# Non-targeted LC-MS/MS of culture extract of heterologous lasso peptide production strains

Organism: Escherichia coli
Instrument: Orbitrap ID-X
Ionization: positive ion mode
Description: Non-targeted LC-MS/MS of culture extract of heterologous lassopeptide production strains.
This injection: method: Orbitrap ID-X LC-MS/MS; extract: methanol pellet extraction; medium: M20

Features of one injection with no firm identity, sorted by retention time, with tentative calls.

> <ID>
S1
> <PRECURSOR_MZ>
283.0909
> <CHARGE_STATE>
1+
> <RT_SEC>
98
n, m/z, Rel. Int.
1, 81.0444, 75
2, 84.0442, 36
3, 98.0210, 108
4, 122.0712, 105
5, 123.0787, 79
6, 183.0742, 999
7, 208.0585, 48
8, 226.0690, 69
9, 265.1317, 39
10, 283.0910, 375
Tentative composition C10H16N2NaO6+. Another ion of the same compound would help confirm this. Estimated probability 0.81.
Annotated peaks: 283.0910 C10H16N2NaO6+ precursor; 226.0690 C8H13NNaO5+ (C2H3NO lost); 208.0585 C8H11NNaO4+ (C2H5NO2 lost); 183.0742 C6H12N2NaO3+; 123.0787 C6H12NaO+; 98.0210 C2H5NNaO2+; 81.0444 C4H5N2+

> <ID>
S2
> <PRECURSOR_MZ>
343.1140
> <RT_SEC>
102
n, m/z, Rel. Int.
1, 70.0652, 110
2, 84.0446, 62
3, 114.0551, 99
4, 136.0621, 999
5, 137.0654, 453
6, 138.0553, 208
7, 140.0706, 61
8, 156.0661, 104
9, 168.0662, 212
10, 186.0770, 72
Low-mass fragments fit 140.0706 C7H10NO2+, 138.0553 C7H8NO2+, 114.0551 C5H8NO2+, 84.0446 C4H6NO+, 70.0652 C4H8N+.

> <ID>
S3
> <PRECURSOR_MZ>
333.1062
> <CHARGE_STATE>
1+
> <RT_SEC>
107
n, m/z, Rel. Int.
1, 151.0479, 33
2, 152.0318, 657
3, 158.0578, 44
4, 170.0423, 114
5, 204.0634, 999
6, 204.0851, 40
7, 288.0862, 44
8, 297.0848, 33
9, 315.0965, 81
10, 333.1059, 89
[M+Na]+ of C14H18N2O6; a weak lead is Glutamyltyrosine, NC(CCC(=O)NC(Cc1ccc(O)cc1)C(=O)O)C(=O)O or something close to it. Likely class: Carboxylic acids and derivatives. Estimated probability 0.65.
Annotated peaks: 333.1059 C14H18N2NaO6+ precursor; 204.0634 C9H11NNaO3+; 170.0423 C5H9NNaO4+; 158.0578 C8H9NNaO+; 152.0318 C5H7NNaO3+
Candidates for C14H18N2O6 [M+Na]+, with the chance of each: Glutamyltyrosine, NC(CCC(=O)NC(Cc1ccc(O)cc1)C(=O)O)C(=O)O 0.13; NC(CCC(=O)OC(=O)C(N)Cc1ccc(O)cc1)C(=O)O 0.06; not listed 0.81
